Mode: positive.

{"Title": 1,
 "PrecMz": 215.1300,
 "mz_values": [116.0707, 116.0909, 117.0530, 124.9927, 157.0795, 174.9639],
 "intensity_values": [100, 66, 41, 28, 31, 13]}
No confident formula. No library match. Retention time: 0.8 min.

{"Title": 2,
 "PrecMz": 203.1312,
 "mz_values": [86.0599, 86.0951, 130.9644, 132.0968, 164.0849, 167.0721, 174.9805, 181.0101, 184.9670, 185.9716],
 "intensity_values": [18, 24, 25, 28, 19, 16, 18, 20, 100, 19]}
Fragments with one fitting formula: 86.0951 C5H12N+. Possible markers: 86.0951 (leucine or isoleucine immonium). No confident formula. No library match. Retention time: 0.9 min.

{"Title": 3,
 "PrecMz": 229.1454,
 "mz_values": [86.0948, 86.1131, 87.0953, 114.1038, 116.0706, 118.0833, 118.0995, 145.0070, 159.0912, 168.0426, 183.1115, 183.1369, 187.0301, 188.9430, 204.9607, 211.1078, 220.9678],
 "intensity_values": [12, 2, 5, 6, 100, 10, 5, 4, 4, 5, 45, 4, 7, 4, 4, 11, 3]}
Fragments with one fitting formula: 86.0948 C5H12N+. No confident formula. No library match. Retention time: 1.5 min.

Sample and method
Organism or sample type: Homo sapiens
MS platform: maXis
Sample metadata: extract: ethanol-water 1:1; material: facial skin swab; clinical group: healthy; method: C18 reverse phase, ESI positive, maXis
Study: Shiseido skin samples
